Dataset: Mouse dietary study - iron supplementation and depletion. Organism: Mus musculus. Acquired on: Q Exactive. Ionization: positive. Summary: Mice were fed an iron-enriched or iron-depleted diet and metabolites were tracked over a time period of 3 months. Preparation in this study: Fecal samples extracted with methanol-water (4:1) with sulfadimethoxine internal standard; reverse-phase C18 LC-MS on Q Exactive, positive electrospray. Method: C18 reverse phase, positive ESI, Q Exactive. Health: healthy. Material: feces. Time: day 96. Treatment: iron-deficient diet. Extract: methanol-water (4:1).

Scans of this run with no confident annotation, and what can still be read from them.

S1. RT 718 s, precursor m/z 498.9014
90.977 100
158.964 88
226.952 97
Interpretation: Probably not a sample metabolite as such: salt cluster ion, C7H3O10F6Na6+.

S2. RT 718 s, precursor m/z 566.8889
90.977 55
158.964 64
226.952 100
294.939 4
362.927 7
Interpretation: Likely inorganic or metal-containing ion.

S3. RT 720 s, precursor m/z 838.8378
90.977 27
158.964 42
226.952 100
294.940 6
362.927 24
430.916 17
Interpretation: Probably not a sample metabolite as such: salt cluster ion, C12H8O20F6Na11+. This scan alone may not settle the call.

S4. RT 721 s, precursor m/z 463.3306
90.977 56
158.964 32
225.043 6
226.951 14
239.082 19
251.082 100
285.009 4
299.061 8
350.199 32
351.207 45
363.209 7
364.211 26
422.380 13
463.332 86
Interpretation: Ion formula probably C30H43N2O2+. This scan alone may not settle the call.
Fragment ions: m/z 239.082 C14H11N2O2+; m/z 251.082 C15H11N2O2+; m/z 350.199 C22H26N2O2+•; m/z 351.207 C22H27N2O2+; m/z 363.209 C23H27N2O2+; m/z 463.332 precursor
Candidates for C30H42N2O2 [M+H]+, with the chance of each: 1,4-bis(octylamino)anthracene-9,10-dione, CCCCCCCCNc1ccc(NCCCCCCCC)c2c1C(=O)c1ccccc1C2=O 0.16; 1,4-bis(2-ethylhexylamino)anthracene-9,10-dione, CCCCC(CC)CNc1ccc(NCC(CC)CCCC)c2c1C(=O)c1ccccc1C2=O 0.16; none of these 0.68

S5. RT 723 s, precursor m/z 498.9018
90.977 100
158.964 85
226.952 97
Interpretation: Probably not a sample metabolite as such: salt cluster ion, C7H3O10F6Na6+.

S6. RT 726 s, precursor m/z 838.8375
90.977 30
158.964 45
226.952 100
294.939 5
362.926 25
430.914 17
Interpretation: Probably not a sample metabolite as such: salt cluster ion, C12H8O20F6Na11+. This scan alone may not settle the call.

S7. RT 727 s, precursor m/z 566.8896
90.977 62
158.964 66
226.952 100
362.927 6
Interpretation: Likely inorganic or metal-containing ion.

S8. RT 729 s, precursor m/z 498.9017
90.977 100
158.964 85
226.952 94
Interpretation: Probably not a sample metabolite as such: salt cluster ion, C7H3O10F6Na6+.

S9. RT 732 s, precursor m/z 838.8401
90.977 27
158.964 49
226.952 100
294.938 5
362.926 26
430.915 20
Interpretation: Probably not a sample metabolite as such: salt cluster ion, C12H8O20F6Na11+. This scan alone may not settle the call.

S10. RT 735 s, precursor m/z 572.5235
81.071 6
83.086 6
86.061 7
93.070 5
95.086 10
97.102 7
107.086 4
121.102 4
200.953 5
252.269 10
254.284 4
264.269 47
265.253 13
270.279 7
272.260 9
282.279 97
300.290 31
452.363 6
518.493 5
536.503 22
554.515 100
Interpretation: A weak lead: Cer 34:0;O4, C34H69NO5, [M+H]+.
Fragment ions: m/z 81.071 C6H9+; m/z 83.086 C6H11+; m/z 86.061 C4H8NO+; m/z 93.070 C7H9+; m/z 95.086 C7H11+; m/z 97.102 C7H13+; m/z 107.086 C8H11+; m/z 121.102 C9H13+; m/z 252.269 C17H34N+; m/z 264.269 C18H34N+; m/z 265.253 C18H33O+; m/z 270.279 C17H36NO+; m/z 272.260 C16H34NO2+; m/z 282.279 C18H36NO+; m/z 300.290 C18H38NO2+; m/z 518.493 C34H64NO2+; m/z 536.503 C34H66NO3+; m/z 554.515 C34H68NO4+

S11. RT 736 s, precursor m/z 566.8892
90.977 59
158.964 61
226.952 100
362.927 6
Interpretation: Likely inorganic or metal-containing ion.

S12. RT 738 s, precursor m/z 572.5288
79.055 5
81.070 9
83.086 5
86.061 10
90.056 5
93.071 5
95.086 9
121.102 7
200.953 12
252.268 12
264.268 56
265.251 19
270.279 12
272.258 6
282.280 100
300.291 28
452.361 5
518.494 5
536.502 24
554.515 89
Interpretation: A weak lead: Cer 34:0;O4, C34H69NO5, [M+H]+.
Fragment ions: m/z 79.055 C6H7+; m/z 81.070 C6H9+; m/z 83.086 C6H11+; m/z 86.061 C4H8NO+; m/z 90.056 C3H8NO2+; m/z 93.071 C7H9+; m/z 95.086 C7H11+; m/z 121.102 C9H13+; m/z 252.268 C17H34N+; m/z 264.268 C18H34N+; m/z 270.279 C17H36NO+; m/z 272.258 C16H34NO2+; m/z 282.280 C18H36NO+; m/z 300.291 C18H38NO2+; m/z 518.494 C34H64NO2+; m/z 554.515 C34H68NO4+

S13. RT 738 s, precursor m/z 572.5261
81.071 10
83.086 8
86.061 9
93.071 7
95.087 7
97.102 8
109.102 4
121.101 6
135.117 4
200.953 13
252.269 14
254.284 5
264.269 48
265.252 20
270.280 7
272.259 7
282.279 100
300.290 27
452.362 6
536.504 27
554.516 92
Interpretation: A weak lead: Cer 34:0;O4, C34H69NO5, [M+H]+.
Fragment ions: m/z 81.071 C6H9+; m/z 83.086 C6H11+; m/z 86.061 C4H8NO+; m/z 93.071 C7H9+; m/z 95.087 C7H11+; m/z 97.102 C7H13+; m/z 109.102 C8H13+; m/z 121.101 C9H13+; m/z 135.117 C10H15+; m/z 252.269 C17H34N+; m/z 264.269 C18H34N+; m/z 265.252 C18H33O+; m/z 270.280 C17H36NO+; m/z 272.259 C16H34NO2+; m/z 282.279 C18H36NO+; m/z 300.290 C18H38NO2+; m/z 536.504 C34H66NO3+; m/z 554.516 C34H68NO4+

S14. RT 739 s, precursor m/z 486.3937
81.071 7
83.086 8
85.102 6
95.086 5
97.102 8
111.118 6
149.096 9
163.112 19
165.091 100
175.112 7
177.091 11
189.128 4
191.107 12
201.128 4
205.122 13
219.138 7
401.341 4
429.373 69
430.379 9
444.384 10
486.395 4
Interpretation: Likely formula C31H51NO3 ([M+H]+, ion C31H52NO3+). Class: Prenol lipids.
Fragment ions: m/z 81.071 C6H9+; m/z 83.086 C6H11+; m/z 85.102 C6H13+; m/z 95.086 C7H11+; m/z 97.102 C7H13+; m/z 111.118 C8H15+; m/z 149.096 C10H13O+; m/z 163.112 C11H15O+; m/z 165.091 C10H13O2+; m/z 175.112 C12H15O+; m/z 177.091 C11H13O2+; m/z 189.128 C13H17O+; m/z 191.107 C12H15O2+; m/z 201.128 C14H17O+; m/z 205.122 C13H17O2+; m/z 219.138 C14H19O2+; m/z 401.341 C27H45O2+; m/z 429.373 C29H49O2+; m/z 444.384 C29H50NO2+; m/z 486.395 precursor
Candidates for C31H51NO3 [M+H]+, with the chance of each: Cc1c(C)c2c(c(C)c1OC(=O)CN)C=CC(C)(CCCC(C)CCCC(C)CCCC(C)C)O2 (in silico) 0.13; CNC(=O)Oc1c(C)c(C)c2c(c1C)C=CC(C)(CCCC(C)CCCC(C)CCCC(C)C)O2 (in silico) 0.04; none of these 0.83

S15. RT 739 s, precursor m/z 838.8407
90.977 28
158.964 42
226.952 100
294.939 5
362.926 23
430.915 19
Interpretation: Probably not a sample metabolite as such: salt cluster ion, C12H8O20F6Na11+. This scan alone may not settle the call.

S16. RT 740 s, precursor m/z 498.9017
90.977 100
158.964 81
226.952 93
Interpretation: Probably not a sample metabolite as such: salt cluster ion, C7H3O10F6Na6+.

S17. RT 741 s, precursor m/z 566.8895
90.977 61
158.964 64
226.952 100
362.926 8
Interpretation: Likely inorganic or metal-containing ion.

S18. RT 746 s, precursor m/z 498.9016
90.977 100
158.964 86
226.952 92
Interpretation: Probably not a sample metabolite as such: salt cluster ion, C7H3O10F6Na6+.

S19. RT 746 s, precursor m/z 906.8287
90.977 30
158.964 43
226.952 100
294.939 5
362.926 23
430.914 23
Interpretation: Probably not a sample metabolite as such: salt cluster ion, C13H13O26Na14+. This scan alone may not settle the call.
